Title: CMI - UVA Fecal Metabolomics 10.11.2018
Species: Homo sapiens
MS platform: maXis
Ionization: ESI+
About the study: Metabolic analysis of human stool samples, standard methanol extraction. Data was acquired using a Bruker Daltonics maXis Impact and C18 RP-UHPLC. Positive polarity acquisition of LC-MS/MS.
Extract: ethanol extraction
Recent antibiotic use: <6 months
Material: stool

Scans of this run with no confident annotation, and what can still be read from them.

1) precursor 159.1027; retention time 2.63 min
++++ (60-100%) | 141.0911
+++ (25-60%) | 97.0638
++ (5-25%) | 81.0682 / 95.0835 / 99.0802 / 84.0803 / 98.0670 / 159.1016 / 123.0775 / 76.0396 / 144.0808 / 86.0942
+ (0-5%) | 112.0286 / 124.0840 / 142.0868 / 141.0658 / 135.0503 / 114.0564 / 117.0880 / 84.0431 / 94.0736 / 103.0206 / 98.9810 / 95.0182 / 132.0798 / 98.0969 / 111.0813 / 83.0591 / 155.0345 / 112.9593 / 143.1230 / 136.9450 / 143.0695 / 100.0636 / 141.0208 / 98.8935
Precursor loses H2O to 141.0911, C2H4O2 to 99.0802. Small ions: 144.0808 C10H10N+, 141.0911 C8H13O2+, 99.0802 C6H11O+, 84.0803 C5H10N+.

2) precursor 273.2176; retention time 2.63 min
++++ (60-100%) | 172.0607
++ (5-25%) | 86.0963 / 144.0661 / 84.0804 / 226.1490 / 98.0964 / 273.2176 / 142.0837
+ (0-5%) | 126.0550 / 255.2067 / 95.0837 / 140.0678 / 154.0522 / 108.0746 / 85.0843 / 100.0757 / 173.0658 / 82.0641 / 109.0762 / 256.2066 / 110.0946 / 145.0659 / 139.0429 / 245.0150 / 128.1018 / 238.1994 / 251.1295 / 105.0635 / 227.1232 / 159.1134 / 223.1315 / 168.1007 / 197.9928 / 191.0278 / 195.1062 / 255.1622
The ion is C14H29N2O3+. A better scan would help confirm this. Some main peaks are unassigned, so the spectrum may be mixed.

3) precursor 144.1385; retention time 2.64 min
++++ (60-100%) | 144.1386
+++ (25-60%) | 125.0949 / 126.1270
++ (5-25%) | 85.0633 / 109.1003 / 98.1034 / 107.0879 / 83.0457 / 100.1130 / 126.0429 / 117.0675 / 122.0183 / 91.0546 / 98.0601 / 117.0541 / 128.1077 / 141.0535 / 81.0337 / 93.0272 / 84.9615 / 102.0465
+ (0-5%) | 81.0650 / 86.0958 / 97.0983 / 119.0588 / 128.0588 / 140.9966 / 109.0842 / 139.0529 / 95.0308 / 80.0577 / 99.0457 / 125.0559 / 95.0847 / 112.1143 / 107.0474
The ion is C8H18NO+.

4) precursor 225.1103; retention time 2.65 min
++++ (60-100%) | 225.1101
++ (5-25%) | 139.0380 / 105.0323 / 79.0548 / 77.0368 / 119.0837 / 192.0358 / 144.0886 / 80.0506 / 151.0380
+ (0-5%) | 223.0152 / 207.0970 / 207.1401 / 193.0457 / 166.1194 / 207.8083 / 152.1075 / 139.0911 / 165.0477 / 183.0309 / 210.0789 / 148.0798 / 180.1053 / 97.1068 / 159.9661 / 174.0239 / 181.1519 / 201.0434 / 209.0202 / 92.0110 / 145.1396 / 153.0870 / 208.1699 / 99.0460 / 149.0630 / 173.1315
Tentative composition C10H18NaO4+. The call may need more than this one scan.

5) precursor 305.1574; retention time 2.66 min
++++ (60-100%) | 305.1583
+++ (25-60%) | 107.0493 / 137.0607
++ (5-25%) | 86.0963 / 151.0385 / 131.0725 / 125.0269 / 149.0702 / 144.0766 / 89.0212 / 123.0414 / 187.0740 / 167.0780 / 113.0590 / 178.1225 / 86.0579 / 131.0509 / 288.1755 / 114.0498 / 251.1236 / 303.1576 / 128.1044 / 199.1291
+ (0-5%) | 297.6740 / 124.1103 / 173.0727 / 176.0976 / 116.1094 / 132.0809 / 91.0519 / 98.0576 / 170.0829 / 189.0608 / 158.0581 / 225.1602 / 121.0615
Small ions: 144.0766 C5H10N3O2+, 132.0809 C9H10N+, 107.0493 C7H7O+, 86.0963 C5H12N+. Possible markers: 86.0963 (leucine or isoleucine immonium).

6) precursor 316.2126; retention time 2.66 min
++++ (60-100%) | 149.0599 [C9H9O2+]
+++ (25-60%) | 105.0335 [C7H5O+]
++ (5-25%) | 316.2121 [C16H30NO5+ precursor] / 165.0563 / 150.0619 / 216.1220 / 170.0612 / 263.0940 / 123.1186 / 116.1058 / 251.0923 / 84.0805 [C5H10N+]
+ (0-5%) | 198.1170 / 123.0451 / 221.0813 / 136.0764 / 167.0753 / 123.0711 / 77.0371 / 81.0669 / 144.0392 / 153.0522 / 297.1921 / 115.0392 / 121.0776 / 134.0961 / 160.0977 / 144.0707 / 162.0970 / 199.1743 / 311.6732 / 159.0628 / 160.9985 / 106.0370 / 135.9138 / 193.1426
Tentative composition C16H30NO5+. Estimated probability 0.83.

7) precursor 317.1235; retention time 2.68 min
++++ (60-100%) | 102.0908 / 149.0596 [C9H9O2+]
+++ (25-60%) | 197.0818 [C10H13O4+] / 194.0583 [C10H10O4+•] / 209.0824 / 263.0906 [C14H15O5+] / 182.0573 [C9H10O4+•] / 123.1168 [C9H15+]
++ (5-25%) | 105.0323 / 227.0920 [C11H15O5+] / 167.0703 [C9H11O3+] / 128.1054 / 251.0941 / 178.0631 [C10H10O3+•] / 103.0947 / 185.0825 / 150.0639 / 281.1025 [C14H17O6+] / 81.0699 [C6H9+] / 170.0600 / 179.0328 / 166.0606 / 188.0717 / 183.0630 / 219.1020 [C13H15O3+] / 253.1099 / 115.0380 [C5H7O3+] / 137.0607 [C8H9O2+] / 221.0828 / 184.0739 / 195.0653 [C10H11O4+] / 152.0437 / 198.0862 / 210.0829 / 181.0852 [C10H13O3+] / 84.0806
C14H21O8+; most likely C14H20O8 as [M+H]+. No structure assigned. Estimated probability 0.92.

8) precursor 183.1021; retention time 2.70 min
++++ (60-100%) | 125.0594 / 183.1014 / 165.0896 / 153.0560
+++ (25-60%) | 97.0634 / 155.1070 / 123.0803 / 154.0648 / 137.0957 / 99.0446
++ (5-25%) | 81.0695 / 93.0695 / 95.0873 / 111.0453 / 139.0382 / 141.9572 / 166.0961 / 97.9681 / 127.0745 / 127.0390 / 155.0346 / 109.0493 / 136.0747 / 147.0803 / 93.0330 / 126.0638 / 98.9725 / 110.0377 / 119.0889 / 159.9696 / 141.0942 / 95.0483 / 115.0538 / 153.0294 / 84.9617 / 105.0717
The ion is C10H15O3+. A better scan would help confirm this.

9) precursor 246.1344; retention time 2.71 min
++++ (60-100%) | 132.0297 [C4H6NO4+]
+++ (25-60%) | 86.0224 / 86.0954
++ (5-25%) | 200.1283 [C10H18NO3+] / 211.1339 / 84.0804 [C5H10N+] / 113.0963 [C7H13O+]
+ (0-5%) | 77.0402 / 99.0419 / 160.1147 / 217.0689 / 188.1272 [C9H18NO3+] / 122.0830 / 102.0563 / 134.0321 / 147.0955 / 159.9527 / 201.1325 / 99.0778 / 177.0940 / 203.1435 / 85.0633 / 114.0199 / 93.0688 / 98.9795 / 95.0465 / 125.0919 / 154.0233 / 240.1209 / 79.0522 / 116.1139 / 146.0133 / 151.0293 / 230.1843 / 110.1000 / 115.0083
Tentative composition C11H20NO5+. A better scan would help confirm this. Estimated probability 0.81.

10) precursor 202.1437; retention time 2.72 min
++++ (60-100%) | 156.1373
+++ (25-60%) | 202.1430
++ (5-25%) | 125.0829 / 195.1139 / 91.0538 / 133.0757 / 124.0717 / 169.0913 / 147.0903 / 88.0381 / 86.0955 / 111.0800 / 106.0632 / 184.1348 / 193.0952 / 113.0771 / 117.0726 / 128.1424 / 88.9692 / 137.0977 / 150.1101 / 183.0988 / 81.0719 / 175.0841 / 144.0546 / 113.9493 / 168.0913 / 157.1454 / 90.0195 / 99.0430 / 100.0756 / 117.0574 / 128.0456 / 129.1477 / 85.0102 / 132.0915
Tentative composition C10H20NO3+.

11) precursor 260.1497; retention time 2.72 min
++++ (60-100%) | 146.0448 [C5H8NO4+]
+++ (25-60%) | 100.0385 [C4H6NO2+]
++ (5-25%) | 214.1445 [C11H20NO3+] / 120.0813 [C8H10N+] / 116.0708 [C5H10NO2+] / 260.1530 / 242.1770 / 118.0489 / 147.0482
+ (0-5%) | 132.0850 / 148.0493 / 139.0396 [C7H7O3+] / 168.1366 / 157.0753 / 101.0603 / 196.1380 / 153.0939 / 222.0836 / 216.1638 / 102.0560 / 99.0783 / 241.1910 / 241.1268 / 90.0558 / 99.0438 / 213.1140 / 244.1486 / 227.0574 / 146.0127 / 201.0703 / 244.0979 / 95.0833 / 187.0977 / 167.1088 / 125.0991 / 156.0823
C12H22NO5+; most likely C12H21NO5 as [M+H]+. No structure assigned. A better scan would help confirm this. Estimated probability 0.72.

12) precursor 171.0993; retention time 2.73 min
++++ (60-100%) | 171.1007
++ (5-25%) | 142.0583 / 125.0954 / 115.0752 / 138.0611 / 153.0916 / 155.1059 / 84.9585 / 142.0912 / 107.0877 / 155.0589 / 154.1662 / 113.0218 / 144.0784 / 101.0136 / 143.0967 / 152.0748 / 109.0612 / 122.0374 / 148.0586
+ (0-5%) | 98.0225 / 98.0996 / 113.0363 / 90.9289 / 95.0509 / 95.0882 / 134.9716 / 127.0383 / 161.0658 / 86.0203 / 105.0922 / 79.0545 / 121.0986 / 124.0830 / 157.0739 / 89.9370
Small ions: 115.0752 C6H11O2+.

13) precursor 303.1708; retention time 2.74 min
++++ (60-100%) | 180.1020 [C10H14NO2+]
++ (5-25%) | 124.0756 [C7H10NO+] / 181.1051 / 120.0805 [C8H10N+] / 121.0875 / 144.1025 [C7H14NO2+] / 138.0900
+ (0-5%) | 96.0801 [C6H10N+] / 303.1694 [C17H23N2O3+ precursor] / 134.0960 / 159.0907 / 132.0807 / 86.0974 / 162.0920 / 136.1127 / 116.0719 / 110.0961 / 81.0566 / 122.0921 / 125.0802 / 160.1104 / 102.0883 / 197.1298 / 152.1092 / 301.1192 / 285.1230 / 286.1208 / 115.0550 / 144.1391
Tentative composition C17H23N2O3+. Estimated probability 0.53.

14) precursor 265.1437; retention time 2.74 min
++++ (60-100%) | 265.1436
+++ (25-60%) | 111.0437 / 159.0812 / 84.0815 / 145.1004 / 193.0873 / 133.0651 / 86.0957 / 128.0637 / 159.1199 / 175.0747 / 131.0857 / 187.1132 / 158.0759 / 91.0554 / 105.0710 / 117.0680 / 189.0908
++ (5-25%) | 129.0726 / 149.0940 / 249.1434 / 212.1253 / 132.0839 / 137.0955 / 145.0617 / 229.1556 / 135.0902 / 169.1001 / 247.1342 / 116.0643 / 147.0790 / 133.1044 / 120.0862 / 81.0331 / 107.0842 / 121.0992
Small ions: 131.0857 C10H11+, 111.0437 C6H7O2+.

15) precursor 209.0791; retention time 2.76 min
++++ (60-100%) | 209.0798 [C9H14NaO4+ precursor] / 99.0444 [C5H7O2+]
+++ (25-60%) | 105.0331 [C7H5O+] / 149.0611 / 95.0500 [C6H7O+] / 169.1220 / 153.0892 [C7H14NaO2+]
++ (5-25%) | 151.1135 / 95.0860 [C7H11+] / 137.0601 [C8H9O2+] / 167.0688 [C7H12NaO3+] / 93.0703 [C7H9+] / 135.0815 [C9H11O+] / 150.0961 / 202.1539 / 110.0675 / 98.9734 / 162.0521 / 167.1048 / 193.1306 / 190.1244 / 99.0820 / 112.9891 / 117.0855 / 160.0623 / 110.0942 / 121.0767 / 143.0388 / 147.0795 / 81.0665 / 95.0135 [C5H3O2+] / 146.0470 / 118.0695 / 132.0549 / 122.0603 / 127.0707
Tentative composition C9H14NaO4+. Estimated probability 0.59.

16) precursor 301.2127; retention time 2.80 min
++++ (60-100%) | 187.1086 [C8H15N2O3+]
+++ (25-60%) | 301.2139 [C15H29N2O4+ precursor] / 84.0797 / 114.0911 [C6H12NO+]
++ (5-25%) | 128.0701 [C6H10NO2+] / 180.1034 / 112.0757 [C6H10NO+] / 255.2081 / 188.1120 / 143.1167 / 131.1207 / 157.1306
+ (0-5%) | 299.1942 / 148.1118 [C10H14N+] / 115.0944 / 135.0797 / 126.0902 / 141.1037 / 138.0705 / 124.0780 / 129.0732 / 281.1869 / 267.0949 / 146.0629 / 133.0985 / 141.0715 / 122.0939 / 168.1006 / 256.1934 / 132.0947 / 100.0763 / 221.1223 / 154.0862 / 139.0775 / 282.2053 / 283.1809
Tentative composition C15H29N2O4+. A better scan would help confirm this. Estimated probability 0.77.
